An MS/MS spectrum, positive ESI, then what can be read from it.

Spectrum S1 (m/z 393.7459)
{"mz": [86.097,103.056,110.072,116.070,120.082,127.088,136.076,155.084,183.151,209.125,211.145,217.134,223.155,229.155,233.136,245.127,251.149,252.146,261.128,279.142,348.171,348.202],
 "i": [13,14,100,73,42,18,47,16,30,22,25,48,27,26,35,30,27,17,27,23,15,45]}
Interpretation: Small ions: 116.070 C5H10NO2+, 86.097 C5H12N+. No formula scored well. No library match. Retention time: 4.0 min.

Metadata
Source given for the study: environmental samples
Mass spectrometer: maXis
Preparation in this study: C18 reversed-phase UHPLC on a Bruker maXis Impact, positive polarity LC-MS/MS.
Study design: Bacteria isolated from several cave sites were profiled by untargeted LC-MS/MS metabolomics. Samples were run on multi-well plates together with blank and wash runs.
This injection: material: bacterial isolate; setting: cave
Dataset: Cave Bacteria Metabolic Profiling
MassIVE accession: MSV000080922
